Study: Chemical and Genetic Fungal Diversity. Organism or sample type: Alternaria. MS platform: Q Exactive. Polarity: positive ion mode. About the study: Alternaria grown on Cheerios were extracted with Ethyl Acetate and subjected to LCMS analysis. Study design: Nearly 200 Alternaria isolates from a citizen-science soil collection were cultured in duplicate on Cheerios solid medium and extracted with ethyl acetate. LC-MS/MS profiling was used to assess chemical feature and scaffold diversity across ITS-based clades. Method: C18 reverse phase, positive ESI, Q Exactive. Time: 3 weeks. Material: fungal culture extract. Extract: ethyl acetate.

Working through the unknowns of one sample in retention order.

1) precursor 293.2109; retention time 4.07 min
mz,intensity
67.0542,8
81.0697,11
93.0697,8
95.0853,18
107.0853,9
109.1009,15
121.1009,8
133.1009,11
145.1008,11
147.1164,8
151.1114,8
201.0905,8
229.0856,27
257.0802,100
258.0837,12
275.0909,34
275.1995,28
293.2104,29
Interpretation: The ion is C18H29O3+. Much of the strong signal is not assigned to this ion.

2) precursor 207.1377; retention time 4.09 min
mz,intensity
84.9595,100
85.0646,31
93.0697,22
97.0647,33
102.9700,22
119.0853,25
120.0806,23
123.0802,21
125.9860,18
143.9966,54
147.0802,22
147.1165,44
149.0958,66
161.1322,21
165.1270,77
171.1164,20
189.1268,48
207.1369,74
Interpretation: Neutral losses: H2O to 189.1268, C2H2O to 165.1270, CH2O2 to 161.1322, C2H4O2 to 147.1165. By mass alone: 165.1270 C11H17O+, 161.1322 C12H17+, 149.0958 C10H13O+, 147.1165 C11H15+, 123.0802 C8H11O+, 119.0853 C9H11+, 97.0647 C6H9O+, 93.0697 C7H9+, 85.0646 C5H9O+.

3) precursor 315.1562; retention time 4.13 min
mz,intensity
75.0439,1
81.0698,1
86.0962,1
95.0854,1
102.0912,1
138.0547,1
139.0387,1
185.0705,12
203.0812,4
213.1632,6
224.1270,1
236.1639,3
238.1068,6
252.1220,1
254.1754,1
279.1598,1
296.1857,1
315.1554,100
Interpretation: Ion formula probably C17H24NaO4+. Another ion of the same compound would help confirm this.

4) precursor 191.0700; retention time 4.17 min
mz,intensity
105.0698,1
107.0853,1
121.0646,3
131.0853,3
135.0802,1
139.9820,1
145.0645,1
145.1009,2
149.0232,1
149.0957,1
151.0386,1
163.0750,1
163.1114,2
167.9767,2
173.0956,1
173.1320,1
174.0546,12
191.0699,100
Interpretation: The ion is C11H11O3+. May be an in-source fragment.

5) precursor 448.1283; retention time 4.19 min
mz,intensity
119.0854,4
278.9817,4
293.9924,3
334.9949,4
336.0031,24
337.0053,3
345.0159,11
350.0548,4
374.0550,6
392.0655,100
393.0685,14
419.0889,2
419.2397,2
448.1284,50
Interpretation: Likely metal adduct ion. Confidence 0.50.

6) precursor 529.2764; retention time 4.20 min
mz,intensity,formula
333.1301,1,C16H22NaO6+
345.1656,1,C18H26NaO5+
367.0808,1,
385.1989,1,
401.1920,1,
403.2079,22,C21H32NaO6+
404.2112,2,
459.1991,1,
471.2352,1,
483.1724,1,
529.2776,100,precursor
Interpretation: Likely formula C28H42O8 ([M+Na]+, ion C28H42NaO8+). Confidence 0.72.

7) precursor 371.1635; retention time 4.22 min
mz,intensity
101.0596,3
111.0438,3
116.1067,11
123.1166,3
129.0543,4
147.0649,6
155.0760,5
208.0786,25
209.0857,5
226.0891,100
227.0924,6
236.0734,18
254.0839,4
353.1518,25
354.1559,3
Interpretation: Tentative formulas, best first: C17H27N2O5S+ 0.21. By mass alone: 147.0649 C6H11O4+, 116.1067 C6H14NO+.

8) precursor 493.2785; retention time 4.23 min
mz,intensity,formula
67.0542,22,C5H7+
85.0646,84,C5H9O+
95.0489,22,C6H7O+
113.0595,77,C6H9O2+
123.0801,14,C8H11O+
251.1427,15,C18H19O+
269.1533,17,C18H21O2+
281.1892,15,C20H25O+
297.1481,30,
315.1592,17,C19H23O4+
327.1948,29,C21H27O3+
417.2256,28,C24H33O6+ (loss of C3H8O2)
421.2363,20,C27H33O4+ (loss of H8O4)
439.2462,43,C27H35O5+ (loss of 3 H2O)
457.2562,22,C27H37O6+ (loss of 2 H2O)
475.2677,100,C27H39O7+ (loss of H2O)
476.2731,19,
493.2812,80,precursor
Interpretation: Likely formula C27H40O8 ([M+H]+, ion C27H41O8+). Confidence 0.86.

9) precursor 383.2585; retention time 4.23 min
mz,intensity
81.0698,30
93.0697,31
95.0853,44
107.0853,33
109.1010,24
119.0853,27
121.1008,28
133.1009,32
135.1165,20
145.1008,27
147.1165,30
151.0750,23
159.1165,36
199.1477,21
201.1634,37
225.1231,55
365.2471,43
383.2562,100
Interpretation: Neutral losses: H2O to 365.2471. By mass alone: 159.1165 C12H15+, 147.1165 C11H15+, 145.1008 C11H13+, 135.1165 C10H15+, 133.1009 C10H13+, 119.0853 C9H11+, 109.1010 C8H13+, 107.0853 C8H11+, 95.0853 C7H11+, 93.0697 C7H9+, 81.0698 C6H9+.

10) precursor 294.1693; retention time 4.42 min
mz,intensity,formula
70.0650,5,
81.0697,5,C6H9+
83.0489,9,C5H7O+
95.0853,7,C7H11+
109.1010,5,C8H13+
139.0387,42,C7H7O3+
141.0544,7,C7H9O3+
145.1008,8,C11H13+
161.0957,6,C11H13O+
173.0958,7,C12H13O+
189.0908,7,C12H13O2+
203.1063,9,C13H15O2+ (loss of C3H9NO2)
205.1219,27,C13H17O2+ (loss of C3H7NO2)
221.1167,19,C13H17O3+ (loss of C3H7NO)
231.1011,17,C14H15O3+ (loss of C2H9NO)
249.1115,100,C14H17O4+ (loss of C2H7N)
250.1150,8,
275.1996,8,
Interpretation: Ion formula probably C16H24NO4+. Confidence 0.81.

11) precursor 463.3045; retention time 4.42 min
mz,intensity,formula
67.0542,25,C5H7+
85.0646,100,C5H9O+
95.0489,22,C6H7O+
113.0594,89,C6H9O2+
249.1634,23,C19H21+
267.1737,56,
279.2099,25,
283.1688,18,
284.1718,20,
285.1841,53,C19H25O2+
297.2203,54,C21H29O+
387.2521,16,C24H35O4+ (loss of C3H8O2)
391.2617,19,C27H35O2+ (loss of H8O4)
409.2723,39,C27H37O3+ (loss of 3 H2O)
426.2696,16,
427.2826,44,C27H39O4+ (loss of 2 H2O)
445.2936,83,C27H41O5+ (loss of H2O)
463.3046,68,precursor
Interpretation: Likely formula C27H42O6 ([M+H]+, ion C27H43O6+). Confidence 0.82.

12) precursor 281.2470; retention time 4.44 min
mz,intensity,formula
55.0544,9,C4H7+
57.0701,9,C4H9+
67.0542,10,C5H7+
69.0698,23,C5H9+
81.0697,18,C6H9+
83.0490,39,C5H7O+
83.0853,18,C6H11+
95.0853,19,C7H11+
97.1010,19,C7H13+
109.1009,14,C8H13+
125.0595,12,C7H9O2+
133.1010,10,C10H13+
139.0387,100,
157.0491,21,
183.0648,17,
245.1530,10,
245.2257,14,C18H29+ (loss of 2 H2O)
263.2363,12,C18H31O+ (loss of H2O)
Interpretation: The ion is C18H33O2+. Confidence 1.00.

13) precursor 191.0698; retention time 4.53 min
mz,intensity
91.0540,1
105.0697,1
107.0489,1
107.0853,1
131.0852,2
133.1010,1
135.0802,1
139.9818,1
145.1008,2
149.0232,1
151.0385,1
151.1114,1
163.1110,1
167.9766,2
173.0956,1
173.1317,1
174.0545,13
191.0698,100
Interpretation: Ion formula probably C11H11O3+. A better scan would help confirm this.

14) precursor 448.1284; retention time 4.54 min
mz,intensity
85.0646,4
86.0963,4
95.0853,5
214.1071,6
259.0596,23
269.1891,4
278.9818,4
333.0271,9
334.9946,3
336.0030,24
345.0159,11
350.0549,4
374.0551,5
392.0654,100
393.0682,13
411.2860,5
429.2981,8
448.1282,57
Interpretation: Likely metal adduct ion. Confidence 0.50.

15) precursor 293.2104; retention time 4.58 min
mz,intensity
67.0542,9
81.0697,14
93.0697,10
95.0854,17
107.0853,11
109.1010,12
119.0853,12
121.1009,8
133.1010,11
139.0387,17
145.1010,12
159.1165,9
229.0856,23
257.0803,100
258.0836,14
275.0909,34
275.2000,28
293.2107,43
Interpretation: The ion is C18H29O3+.

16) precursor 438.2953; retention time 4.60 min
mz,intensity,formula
70.0650,27,C4H8N+
86.0962,100,C5H12N+
87.0995,3,
100.1119,9,C6H14N+
184.1328,52,C10H18NO2+
185.1363,3,
212.1276,68,C11H18NO3+
213.1310,5,
297.2167,3,
306.1417,5,
325.2115,5,C17H29N2O4+
403.2090,8,
411.2361,4,
438.2941,17,precursor
Interpretation: Likely formula C23H39N3O5 ([M+H]+, ion C23H40N3O5+). Likely class: Peptidomimetics. Confidence 0.82.

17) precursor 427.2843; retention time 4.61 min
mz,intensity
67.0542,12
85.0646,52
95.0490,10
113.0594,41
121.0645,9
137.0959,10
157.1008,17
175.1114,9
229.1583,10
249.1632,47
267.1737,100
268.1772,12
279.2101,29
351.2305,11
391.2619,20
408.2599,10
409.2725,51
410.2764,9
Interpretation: Tentative formulas, best first: C27H39O4+ 0.86. If C27H39O4+: assigned ions: 409.2725 C27H37O3+, 391.2619 C27H35O2+, 351.2305 C24H31O2+, 279.2101 C21H27+, 267.1737 C19H23O+, 249.1632 C19H21+, 229.1583 C16H21O+, 175.1114 C12H15O+, 157.1008 C12H13+, 137.0959 C9H13O+, 121.0645 C8H9O+, 113.0594 C6H9O2+, 95.0490 C6H7O+, 85.0646 C5H9O+, 67.0542 C5H7+.

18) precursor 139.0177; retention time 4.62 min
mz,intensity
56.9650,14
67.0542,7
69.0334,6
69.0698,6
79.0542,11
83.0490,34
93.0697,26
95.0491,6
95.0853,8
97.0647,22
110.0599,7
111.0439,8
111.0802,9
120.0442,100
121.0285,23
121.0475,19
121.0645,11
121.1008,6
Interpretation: Likely calcium adduct ion: CaC4H7N2O+. A better scan would help confirm this. Confidence 0.77.

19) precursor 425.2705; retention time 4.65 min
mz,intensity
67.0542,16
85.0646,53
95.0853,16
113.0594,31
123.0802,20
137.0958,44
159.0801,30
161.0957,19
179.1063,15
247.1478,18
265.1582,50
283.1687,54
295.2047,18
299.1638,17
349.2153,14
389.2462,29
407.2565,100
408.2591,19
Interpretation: By mass alone: 137.0958 C9H13O+, 123.0802 C8H11O+, 113.0594 C6H9O2+, 95.0853 C7H11+, 85.0646 C5H9O+, 67.0542 C5H7+.

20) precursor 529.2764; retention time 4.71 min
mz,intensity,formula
345.1663,47,C18H26NaO5+
346.1695,5,
403.2079,8,C21H32NaO6+
471.2342,92,C25H36NaO7+ (loss of C3H6O)
472.2374,13,
529.2766,100,precursor
Interpretation: Likely formula C28H42O8 ([M+Na]+, ion C28H42NaO8+). Confidence 0.78.

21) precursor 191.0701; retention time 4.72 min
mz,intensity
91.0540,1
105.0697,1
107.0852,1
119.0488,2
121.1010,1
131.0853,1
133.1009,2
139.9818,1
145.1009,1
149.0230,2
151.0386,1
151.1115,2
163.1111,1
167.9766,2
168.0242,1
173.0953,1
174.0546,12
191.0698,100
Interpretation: Likely calcium adduct ion: CaC5H15N2O3+. Confidence 0.57.

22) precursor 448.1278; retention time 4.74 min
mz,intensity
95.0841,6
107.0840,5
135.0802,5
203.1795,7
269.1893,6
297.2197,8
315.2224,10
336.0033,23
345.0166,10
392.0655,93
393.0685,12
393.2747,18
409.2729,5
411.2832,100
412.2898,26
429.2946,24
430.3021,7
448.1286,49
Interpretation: Neutral losses: C4H8 to 392.0655. By mass alone: 135.0802 C9H11O+.

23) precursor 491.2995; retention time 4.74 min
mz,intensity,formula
71.0490,100,C4H7O+
71.0854,7,C5H11+
81.0697,11,C6H9+
83.0853,45,C6H11+
111.0802,29,C7H11O+
127.0750,32,C7H11O2+
129.0907,37,C7H13O2+
161.0956,7,C11H13O+
189.0906,13,C12H13O2+
189.1268,7,C13H17O+
191.1063,8,C12H15O2+
217.1218,13,C14H17O2+
219.1374,25,C14H19O2+
277.1429,8,C16H21O4+
329.2101,11,C21H29O3+
347.2206,96,C21H31O4+
348.2239,13,
365.2310,9,C21H33O5+
Interpretation: Ion formula probably C28H43O7+. Confidence 0.81.

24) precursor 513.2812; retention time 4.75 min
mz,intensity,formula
317.1350,3,C16H22NaO5+
329.1711,2,
387.2130,39,C21H32NaO5+
388.2166,5,
443.2019,1,
455.2387,1,
513.2812,100,precursor
Interpretation: Likely formula C28H42O7 ([M+Na]+, ion C28H42NaO7+). Confidence 0.78.

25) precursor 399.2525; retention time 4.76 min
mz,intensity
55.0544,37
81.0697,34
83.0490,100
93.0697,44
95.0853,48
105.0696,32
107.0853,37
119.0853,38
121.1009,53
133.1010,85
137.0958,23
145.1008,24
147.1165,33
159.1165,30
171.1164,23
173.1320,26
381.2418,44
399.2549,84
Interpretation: Neutral losses: H2O to 381.2418. By mass alone: 173.1320 C13H17+, 171.1164 C13H15+, 159.1165 C12H15+, 147.1165 C11H15+, 145.1008 C11H13+, 137.0958 C9H13O+, 133.1010 C10H13+, 119.0853 C9H11+, 107.0853 C8H11+, 105.0696 C8H9+, 95.0853 C7H11+, 93.0697 C7H9+, 83.0490 C5H7O+, 81.0697 C6H9+, 55.0544 C4H7+.
